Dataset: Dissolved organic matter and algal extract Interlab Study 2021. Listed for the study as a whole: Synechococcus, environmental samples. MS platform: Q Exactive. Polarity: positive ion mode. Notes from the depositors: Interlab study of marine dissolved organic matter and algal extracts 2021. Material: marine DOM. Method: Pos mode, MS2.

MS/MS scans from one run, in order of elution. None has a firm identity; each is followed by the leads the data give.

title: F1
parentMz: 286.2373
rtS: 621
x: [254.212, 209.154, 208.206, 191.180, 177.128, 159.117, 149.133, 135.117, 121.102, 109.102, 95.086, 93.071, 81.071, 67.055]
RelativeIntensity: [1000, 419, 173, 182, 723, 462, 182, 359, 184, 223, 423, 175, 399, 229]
label: ["C15H28NO2+ loss of CH4O", "C13H21O2+ loss of C3H11NO", "C14H26N+ loss of C2H6O3", "C14H23+ loss of C2H9NO3", null, null, "C11H17+ loss of C5H15NO3", "C10H15+ loss of C6H17NO3", null, "C8H13+ loss of C8H19NO3", "C7H11+ loss of C9H21NO3", "C7H9+ loss of C9H23NO3", "C6H9+", "C5H7+"]
Interpretation: Tentative composition C16H32NO3+. (p = 0.88)

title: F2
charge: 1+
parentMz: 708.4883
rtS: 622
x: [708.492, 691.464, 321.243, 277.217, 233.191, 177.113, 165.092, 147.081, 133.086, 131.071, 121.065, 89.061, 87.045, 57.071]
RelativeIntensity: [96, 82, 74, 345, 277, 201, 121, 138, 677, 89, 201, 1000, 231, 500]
label: ["precursor", "C36H67O12+ loss of NH3", "C20H33O3+", "C18H29O2+", "C16H25O+", "C8H17O4+", "C10H13O2+", "C10H11O+", null, "C6H11O3+", "C8H9O+", "C4H9O2+", "C4H7O2+", "C4H9+"]
Interpretation: [M+NH4]+ of C36H66O12; best candidate, uncertain: Octoxynol-11, CC(C)(C)CC(C)(C)c1ccc(OCCOCCOCCOCCOCCOCCOCCOCCOCCOCCOCCO)cc1. Class: Benzene and substituted derivatives. (p = 0.65).
Possible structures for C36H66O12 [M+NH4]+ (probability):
  Octoxynol-11, CC(C)(C)CC(C)(C)c1ccc(OCCOCCOCCOCCOCCOCCOCCOCCOCCOCCOCCO)cc1, p=65%
  CCCCCCCCc1ccc(OCCOCCOCCOCCOCCOCCOCCOCCOCCOCCOCCO)cc1, p=3%
  other, p=32%

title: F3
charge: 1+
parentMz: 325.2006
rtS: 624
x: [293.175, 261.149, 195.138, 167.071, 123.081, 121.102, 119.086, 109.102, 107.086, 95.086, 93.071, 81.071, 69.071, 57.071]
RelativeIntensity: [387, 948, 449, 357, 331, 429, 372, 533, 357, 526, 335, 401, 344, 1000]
label: ["C17H25O4+ loss of CH4O", "C16H21O3+ loss of C2H8O2", "C12H19O2+ loss of C6H10O3", "C9H11O3+ loss of C9H18O2", null, null, "C9H11+", "C8H13+", "C8H11+", "C7H11+", "C7H9+", "C6H9+", "C5H9+", "C4H9+"]
Interpretation: Ion C18H29O5+, likely [M+H]+ of C18H28O5; structure open. (p = 0.86)

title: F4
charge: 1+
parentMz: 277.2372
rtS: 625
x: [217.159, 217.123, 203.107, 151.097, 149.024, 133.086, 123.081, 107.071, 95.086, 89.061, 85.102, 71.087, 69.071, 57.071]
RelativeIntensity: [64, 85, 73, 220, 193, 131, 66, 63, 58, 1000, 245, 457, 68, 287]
label: [null, null, null, "C6H15O4+ loss of C9H18", null, null, null, "C4H11O3+ loss of C11H22O", "C7H11+ loss of C8H22O4", null, "C6H13+ loss of C9H20O4", "C5H11+", "C5H9+", "C4H9+"]
Interpretation: [M+H]+ of C15H32O4; best candidate, uncertain: 2-[2-(2-nonoxyethoxy)ethoxy]ethanol, CCCCCCCCCOCCOCCOCCO. Class: Organooxygen compounds. (p = 0.56).
Possible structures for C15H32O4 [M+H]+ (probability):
  2-[2-(2-nonoxyethoxy)ethoxy]ethanol, CCCCCCCCCOCCOCCOCCO, p=56%
  other, p=44%

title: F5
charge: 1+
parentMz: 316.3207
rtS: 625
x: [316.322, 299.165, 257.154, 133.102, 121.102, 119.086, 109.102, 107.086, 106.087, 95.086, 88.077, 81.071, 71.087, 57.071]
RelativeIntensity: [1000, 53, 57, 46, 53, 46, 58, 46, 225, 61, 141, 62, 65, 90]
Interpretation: Tentative composition C19H42NO2+. This scan alone may not settle the call.

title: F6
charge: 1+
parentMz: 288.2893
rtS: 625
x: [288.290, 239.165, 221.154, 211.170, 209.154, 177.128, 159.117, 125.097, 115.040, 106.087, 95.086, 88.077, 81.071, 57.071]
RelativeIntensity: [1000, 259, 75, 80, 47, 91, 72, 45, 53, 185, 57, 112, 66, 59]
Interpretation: Ion formula C17H38NO2+; adduct and structure open.

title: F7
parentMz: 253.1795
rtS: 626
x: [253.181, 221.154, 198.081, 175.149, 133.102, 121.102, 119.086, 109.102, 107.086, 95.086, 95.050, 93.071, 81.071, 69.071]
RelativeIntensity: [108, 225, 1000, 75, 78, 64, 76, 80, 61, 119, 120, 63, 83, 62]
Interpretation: Ion formula C15H25O3+; adduct and structure open. Some main peaks are unassigned, so the spectrum may be mixed.

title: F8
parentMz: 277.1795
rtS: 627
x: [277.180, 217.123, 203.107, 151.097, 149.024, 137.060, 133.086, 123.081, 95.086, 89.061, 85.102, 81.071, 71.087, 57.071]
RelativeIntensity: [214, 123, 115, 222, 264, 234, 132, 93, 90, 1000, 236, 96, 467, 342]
label: ["precursor", "C14H17O2+ loss of C3H8O", "C13H15O2+ loss of C4H10O", null, "C8H5O3+ loss of C9H20", "C8H9O2+ loss of C9H16O", null, null, "C7H11+ loss of C10H14O3", null, "C6H13+ loss of C11H12O3", "C6H9+ loss of C11H16O3", "C5H11+", "C4H9+"]
Interpretation: Ion C17H25O3+, likely [M+H]+ of C17H24O3; structure open. (p = 0.85)

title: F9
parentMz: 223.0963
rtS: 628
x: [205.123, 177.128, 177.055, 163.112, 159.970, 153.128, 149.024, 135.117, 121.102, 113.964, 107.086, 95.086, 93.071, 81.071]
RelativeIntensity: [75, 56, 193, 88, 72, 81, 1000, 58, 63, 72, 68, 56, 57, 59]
label: [null, null, "C10H9O3+ loss of C2H6O", null, null, null, "C8H5O3+ loss of C4H10O", "C10H15+ loss of C2O4", null, null, "C8H11+ loss of C4H4O4", "C7H11+ loss of C5H4O4", "C7H9+ loss of C5H6O4", "C6H9+ loss of C6H6O4"]
Interpretation: Tentatively Diethyl phthalate, CCOC(=O)c1ccccc1C(=O)OCC or a related isomer (C12H14O4, [M+H]+). (p = 0.59).
Possible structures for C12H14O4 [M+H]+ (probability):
  Diethyl phthalate, CCOC(=O)c1ccccc1C(=O)OCC, p=45%
  other, p=55%

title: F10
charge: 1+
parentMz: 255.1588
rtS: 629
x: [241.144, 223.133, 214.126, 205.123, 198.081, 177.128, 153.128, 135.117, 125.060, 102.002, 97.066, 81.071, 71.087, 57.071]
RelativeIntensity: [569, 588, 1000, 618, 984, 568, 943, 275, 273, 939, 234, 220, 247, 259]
label: ["C13H21O4+ loss of CH2", "C13H19O3+ loss of CH4O", null, "C13H17O2+ loss of CH6O2", null, "C12H17O+ loss of C2H6O3", "C10H17O+ loss of C4H6O3", "C10H15+ loss of C4H8O4", "C7H9O2+ loss of C7H14O2", null, "C6H9O+ loss of C8H14O3", "C6H9+ loss of C8H14O4", "C5H11+ loss of C9H12O4", "C4H9+ loss of C10H14O4"]
Interpretation: Ion formula C14H23O4+; adduct and structure open. (p = 0.99)

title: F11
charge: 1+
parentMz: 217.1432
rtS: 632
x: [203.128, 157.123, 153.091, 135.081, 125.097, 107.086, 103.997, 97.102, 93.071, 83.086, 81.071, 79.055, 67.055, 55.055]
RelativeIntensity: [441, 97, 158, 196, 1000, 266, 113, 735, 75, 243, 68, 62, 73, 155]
label: ["C10H19O4+ loss of CH2", "C9H17O2+ loss of C2H4O2", "C9H13O2+ loss of C2H8O2", null, "C8H13O+ loss of C3H8O3", "C8H11+ loss of C3H10O4", null, "C7H13+ loss of C4H8O4", "C7H9+ loss of C4H12O4", "C6H11+ loss of C5H10O4", "C6H9+ loss of C5H12O4", "C6H7+ loss of C5H14O4", "C5H7+ loss of C6H14O4", "C4H7+ loss of C7H14O4"]
Interpretation: Likely Dimethyl azelate, COC(=O)CCCCCCCC(=O)OC (C11H20O4, [M+H]+). (p = 0.70).
Possible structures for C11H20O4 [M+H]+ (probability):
  Dimethyl azelate, COC(=O)CCCCCCCC(=O)OC, p=70%
  10-Methoxy-10-oxodecanoic acid, COC(=O)CCCCCCCCC(=O)O, p=4%
  other, p=26%

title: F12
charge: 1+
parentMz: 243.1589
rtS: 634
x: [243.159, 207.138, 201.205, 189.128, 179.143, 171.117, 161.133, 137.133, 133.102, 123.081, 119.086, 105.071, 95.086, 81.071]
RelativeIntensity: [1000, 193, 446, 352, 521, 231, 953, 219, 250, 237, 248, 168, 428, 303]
label: ["precursor", "C13H19O2+ loss of 2 H2O", null, "C13H17O+ loss of 3 H2O", "C12H19O+ loss of CH2O2 + H2O", "C13H15+ loss of H8O4", "C12H17+ loss of CH6O4", "C10H17+ loss of C3H6O4", null, null, "C9H11+ loss of C4H12O4", "C8H9+ loss of C5H14O4", "C7H11+ loss of C6H12O4", "C6H9+ loss of C7H14O4"]
Interpretation: Ion C13H23O4+, likely [M+H]+ of C13H22O4; structure open. Class: Fatty Acyls. (p = 0.95)

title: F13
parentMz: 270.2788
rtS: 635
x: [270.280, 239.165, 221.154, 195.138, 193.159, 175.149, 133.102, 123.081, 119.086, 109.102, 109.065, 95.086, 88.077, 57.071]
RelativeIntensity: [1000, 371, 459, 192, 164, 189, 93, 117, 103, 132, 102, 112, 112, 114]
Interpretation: Ion formula C17H36NO+; adduct and structure open. This ion alone may not settle the call.

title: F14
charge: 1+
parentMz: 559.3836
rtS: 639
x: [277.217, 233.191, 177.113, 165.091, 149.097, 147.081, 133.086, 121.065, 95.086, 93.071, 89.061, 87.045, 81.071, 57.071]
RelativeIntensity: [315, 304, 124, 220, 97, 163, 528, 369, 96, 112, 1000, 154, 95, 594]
label: ["C18H29O2+", "C16H25O+", "C8H17O4+", "C10H13O2+", "C10H13O+", "C10H11O+", null, "C8H9O+", "C7H11+", "C7H9+", "C4H9O2+", "C4H7O2+", "C6H9+", "C4H9+"]
Interpretation: [M+H]+ of C30H54O9; best candidate, uncertain: Anapoe-X-114, CC(C)(C)CC(C)(C)c1ccc(OCCOCCOCCOCCOCCOCCOCCOCCO)cc1. Class: Benzene and substituted derivatives. (p = 0.68).
Possible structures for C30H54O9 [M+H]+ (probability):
  Anapoe-X-114, CC(C)(C)CC(C)(C)c1ccc(OCCOCCOCCOCCOCCOCCOCCOCCO)cc1, p=68%
  other, p=32%

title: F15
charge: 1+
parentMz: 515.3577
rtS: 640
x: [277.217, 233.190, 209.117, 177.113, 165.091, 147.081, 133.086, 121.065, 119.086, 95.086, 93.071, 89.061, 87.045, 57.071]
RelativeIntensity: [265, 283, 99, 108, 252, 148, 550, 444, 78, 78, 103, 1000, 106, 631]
label: ["C18H29O2+", "C16H25O+", "C12H17O3+", null, "C10H13O2+", "C10H11O+", null, "C8H9O+", "C9H11+", "C7H11+", "C7H9+", null, "C4H7O2+", "C4H9+"]
Interpretation: Likely CC(C)(C)CC(C)(C)c1ccc(OCCOCCOCCOCCOCCOCCOCCO)cc1 (C28H50O8, [M+H]+). Class: Benzene and substituted derivatives. (p = 0.71).
Possible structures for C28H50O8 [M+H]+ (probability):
  CC(C)(C)CC(C)(C)c1ccc(OCCOCCOCCOCCOCCOCCOCCO)cc1, p=71%
  other, p=29%

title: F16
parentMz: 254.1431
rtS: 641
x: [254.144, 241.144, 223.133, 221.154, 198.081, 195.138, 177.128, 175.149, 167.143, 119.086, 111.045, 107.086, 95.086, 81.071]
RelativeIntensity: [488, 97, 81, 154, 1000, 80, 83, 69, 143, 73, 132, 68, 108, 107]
label: ["precursor", null, null, null, "C7H12N5S+ loss of C4H8", null, null, null, null, null, null, "C8H11+ loss of C3H9N5S", "C7H11+ loss of C4H9N5S", "C6H9+ loss of C5H11N5S"]
Interpretation: Tentatively Irgarol, CSc1nc(NC2CC2)nc(NC(C)(C)C)n1 or a related isomer (C11H19N5S, [M+H]+). (p = 0.54).
Possible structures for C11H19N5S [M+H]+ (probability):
  Irgarol, CSc1nc(NC2CC2)nc(NC(C)(C)C)n1, p=10%
  other, p=90%

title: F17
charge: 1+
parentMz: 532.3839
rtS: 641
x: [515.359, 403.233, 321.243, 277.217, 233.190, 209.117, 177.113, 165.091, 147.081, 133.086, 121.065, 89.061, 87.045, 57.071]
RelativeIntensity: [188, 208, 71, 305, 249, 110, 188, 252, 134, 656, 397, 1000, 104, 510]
label: ["C28H51O8+ loss of NH3", "C20H35O8+ loss of C8H19N", null, "C18H29O2+", "C16H25O+", "C12H17O3+", null, "C10H13O2+", "C10H11O+", null, "C8H9O+", null, "C4H7O2+", "C4H9+"]
Interpretation: Tentatively CC(C)(C)CC(C)(C)c1ccc(OCCOCCOCCOCCOCCOCCOCCO)cc1 or a related isomer (C28H50O8, [M+NH4]+). Class: Benzene and substituted derivatives. (p = 0.53).
Possible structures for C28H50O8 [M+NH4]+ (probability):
  CC(C)(C)CC(C)(C)c1ccc(OCCOCCOCCOCCOCCOCCOCCO)cc1, p=49%
  other, p=51%

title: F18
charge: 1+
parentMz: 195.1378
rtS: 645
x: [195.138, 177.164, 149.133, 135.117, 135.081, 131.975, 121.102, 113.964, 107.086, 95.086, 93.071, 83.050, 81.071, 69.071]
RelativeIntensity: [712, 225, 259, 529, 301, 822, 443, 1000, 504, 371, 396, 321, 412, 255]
label: ["precursor", null, "C11H17+ loss of CH2O2", "C10H15+ loss of C2H4O2", null, null, null, null, "C8H11+ loss of C4H8O2", "C7H11+ loss of C5H8O2", "C7H9+ loss of C5H10O2", "C5H7O+ loss of C7H12O", "C6H9+ loss of C6H10O2", "C5H9+ loss of C7H10O2"]
Interpretation: Ion formula C12H19O2+; adduct and structure open. May be an in-source fragment. (p = 1.00)

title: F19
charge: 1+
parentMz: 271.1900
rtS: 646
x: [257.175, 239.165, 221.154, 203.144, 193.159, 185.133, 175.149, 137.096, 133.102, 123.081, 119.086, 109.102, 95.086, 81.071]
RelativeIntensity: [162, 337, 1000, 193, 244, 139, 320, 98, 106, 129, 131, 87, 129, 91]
label: ["C14H25O4+ loss of CH2", "C14H23O3+ loss of CH4O", "C14H21O2+ loss of CH6O2", "C14H19O+ loss of CH8O3", "C13H21O+ loss of C2H6O3", "C14H17+ loss of CH10O4", "C13H19+ loss of C2H8O4", "C9H13O+ loss of C6H14O3", null, null, "C9H11+ loss of C6H16O4", "C8H13+ loss of C7H14O4", "C7H11+ loss of C8H16O4", "C6H9+ loss of C9H18O4"]
Interpretation: A weak lead: FA 14:2;O2 methyl ester, C15H26O4, [M+H]+. (p = 0.53)

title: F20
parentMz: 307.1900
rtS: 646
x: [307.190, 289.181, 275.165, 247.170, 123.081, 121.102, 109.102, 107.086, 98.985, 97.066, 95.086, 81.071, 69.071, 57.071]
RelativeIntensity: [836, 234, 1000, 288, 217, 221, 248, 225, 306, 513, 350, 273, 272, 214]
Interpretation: Mass differences fit H2O to 289.181, CH4O to 275.165, C2H4O2 to 247.170. Ranked ion formulas (unconfirmed): C18H27O4+ (score 0.90, explains 85%). If C18H27O4+: main product ions: 289.181 C18H25O3+, 275.165 C17H23O3+, 247.170 C16H23O2+, 109.102 C8H13+, 107.086 C8H11+, 97.066 C6H9O+, 95.086 C7H11+, 81.071 C6H9+, 69.071 C5H9+, 57.071 C4H9+. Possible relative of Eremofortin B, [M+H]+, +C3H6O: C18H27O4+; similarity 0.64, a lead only.

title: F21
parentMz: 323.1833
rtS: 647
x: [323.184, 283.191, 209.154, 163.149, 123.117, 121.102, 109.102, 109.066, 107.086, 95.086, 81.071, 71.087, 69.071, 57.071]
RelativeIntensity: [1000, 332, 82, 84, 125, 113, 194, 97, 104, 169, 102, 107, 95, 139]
label: ["precursor", "C16H27O4+ loss of HNaO", "C13H21O2+ loss of C3H7NaO3", "C12H19+ loss of C4H9NaO5", "C9H15+", null, "C8H13+", "C7H9O+", "C8H11+", "C7H11+", "C6H9+", "C5H11+", "C5H9+", "C4H9+"]
Interpretation: Ion C16H28NaO5+, likely [M+Na]+ of C16H28O5; structure open. This ion alone may not settle the call. (p = 0.80)

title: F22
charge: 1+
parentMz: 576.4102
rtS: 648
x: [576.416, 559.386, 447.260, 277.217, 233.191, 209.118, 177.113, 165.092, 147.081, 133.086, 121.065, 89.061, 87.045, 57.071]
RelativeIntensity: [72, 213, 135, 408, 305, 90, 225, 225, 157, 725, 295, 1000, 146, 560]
label: ["precursor", "C30H55O9+ loss of NH3", "C22H39O9+ loss of C8H19N", "C18H29O2+", "C16H25O+", "C12H17O3+", "C8H17O4+", "C10H13O2+", "C10H11O+", null, "C8H9O+", "C4H9O2+", "C4H7O2+", "C4H9+"]
Interpretation: [M+NH4]+ of C30H54O9; best candidate, uncertain: Anapoe-X-114, CC(C)(C)CC(C)(C)c1ccc(OCCOCCOCCOCCOCCOCCOCCOCCO)cc1. (p = 0.53).
Possible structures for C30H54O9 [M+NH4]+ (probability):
  Anapoe-X-114, CC(C)(C)CC(C)(C)c1ccc(OCCOCCOCCOCCOCCOCCOCCOCCO)cc1, p=53%
  CCCCCCCCc1ccc(OCCOCCOCCOCCOCCOCCOCCOCCO)cc1, p=11%
  other, p=36%

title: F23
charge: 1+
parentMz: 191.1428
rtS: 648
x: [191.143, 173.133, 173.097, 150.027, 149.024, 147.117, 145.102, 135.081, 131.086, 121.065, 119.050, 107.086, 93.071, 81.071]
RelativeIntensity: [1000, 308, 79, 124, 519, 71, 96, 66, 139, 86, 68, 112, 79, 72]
label: ["precursor", "C13H17+ loss of H2O", null, null, null, "C11H15+ loss of C2H4O", null, null, "C10H11+ loss of C3H8O", "C8H9O+ loss of C5H10", "C8H7O+ loss of C5H12", "C8H11+ loss of C5H8O", "C7H9+ loss of C6H10O", "C6H9+ loss of C7H10O"]
Interpretation: Ion formula C13H19O+; adduct and structure open. (p = 1.00)

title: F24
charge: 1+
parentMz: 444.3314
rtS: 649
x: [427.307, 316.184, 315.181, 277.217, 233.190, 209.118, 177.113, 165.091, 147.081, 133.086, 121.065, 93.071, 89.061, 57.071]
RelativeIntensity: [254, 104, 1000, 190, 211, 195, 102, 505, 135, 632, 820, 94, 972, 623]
label: ["C24H43O6+ loss of NH3", null, "C16H27O6+ loss of C8H19N", null, "C16H25O+", "C12H17O3+", null, "C10H13O2+", "C10H11O+", null, "C8H9O+", "C7H9+", null, "C4H9+"]
Interpretation: Likely CC(C)(C)CC(C)(C)c1ccc(OCCOCCOCCOCCOCCO)cc1 (C24H42O6, [M+NH4]+). Class: Benzene and substituted derivatives. (p = 0.76).
Possible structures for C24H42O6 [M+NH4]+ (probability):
  CC(C)(C)CC(C)(C)c1ccc(OCCOCCOCCOCCOCCO)cc1, p=76%
  other, p=24%

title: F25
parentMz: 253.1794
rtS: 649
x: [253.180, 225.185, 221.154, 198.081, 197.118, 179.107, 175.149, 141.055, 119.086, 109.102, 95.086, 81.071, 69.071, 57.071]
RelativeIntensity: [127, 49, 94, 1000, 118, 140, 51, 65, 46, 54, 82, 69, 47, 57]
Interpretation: Ion formula C15H25O3+; adduct and structure open. Some main peaks are unassigned, so the spectrum may be mixed.

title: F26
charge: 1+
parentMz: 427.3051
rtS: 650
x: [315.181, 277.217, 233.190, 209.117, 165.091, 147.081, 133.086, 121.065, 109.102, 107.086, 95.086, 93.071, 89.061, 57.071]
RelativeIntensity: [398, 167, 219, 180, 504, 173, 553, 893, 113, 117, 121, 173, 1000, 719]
label: ["C16H27O6+ loss of C8H16", "C18H29O2+ loss of C6H14O4", "C16H25O+ loss of C8H18O5", "C12H17O3+", "C10H13O2+", "C10H11O+", null, "C8H9O+", "C8H13+", "C8H11+", "C7H11+", "C7H9+", null, "C4H9+"]
Interpretation: [M+H]+ of C24H42O6; best candidate, uncertain: CC(C)(C)CC(C)(C)c1ccc(OCCOCCOCCOCCOCCO)cc1. (p = 0.57).
Possible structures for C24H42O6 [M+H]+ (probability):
  CC(C)(C)CC(C)(C)c1ccc(OCCOCCOCCOCCOCCO)cc1, p=57%
  CCCCCC(C)(C)c1ccc(OCCOCCOCCOCCOCCO)cc1, p=3%
  other, p=40%

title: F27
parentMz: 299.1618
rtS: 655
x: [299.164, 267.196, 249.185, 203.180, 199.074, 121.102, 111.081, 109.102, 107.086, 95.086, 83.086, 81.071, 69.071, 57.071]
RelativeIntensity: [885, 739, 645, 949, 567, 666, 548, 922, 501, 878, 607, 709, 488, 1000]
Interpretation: Low-mass fragments fit 111.081 C7H11O+, 109.102 C8H13+, 107.086 C8H11+, 95.086 C7H11+, 83.086 C6H11+, 81.071 C6H9+.

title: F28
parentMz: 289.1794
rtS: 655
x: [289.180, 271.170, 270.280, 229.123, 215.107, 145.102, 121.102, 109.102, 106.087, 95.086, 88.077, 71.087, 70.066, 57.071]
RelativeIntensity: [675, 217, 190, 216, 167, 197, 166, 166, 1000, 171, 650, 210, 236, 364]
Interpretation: Mass differences fit H2O to 271.170. Low-mass fragments fit 109.102 C8H13+, 95.086 C7H11+, 88.077 C4H10NO+, 71.087 C5H11+.

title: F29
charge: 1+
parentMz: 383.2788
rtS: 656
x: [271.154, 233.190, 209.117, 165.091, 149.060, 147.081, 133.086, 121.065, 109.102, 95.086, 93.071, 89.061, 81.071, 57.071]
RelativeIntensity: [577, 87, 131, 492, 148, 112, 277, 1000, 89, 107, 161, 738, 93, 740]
label: ["C14H23O5+ loss of C8H16", "C16H25O+ loss of C6H14O4", "C12H17O3+ loss of C10H22O2", "C10H13O2+", "C9H9O2+", "C10H11O+", null, "C8H9O+", "C8H13+", "C7H11+", "C7H9+", null, "C6H9+", "C4H9+"]
Interpretation: Tentatively Triton X-45(n=4), CC(C)(C)CC(C)(C)c1ccc(OCCOCCOCCOCCO)cc1 or a related isomer (C22H38O5, [M+H]+). (p = 0.51).
Possible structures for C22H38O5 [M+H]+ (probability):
  Triton X-45(n=4), CC(C)(C)CC(C)(C)c1ccc(OCCOCCOCCOCCO)cc1, p=24%
  other, p=76%
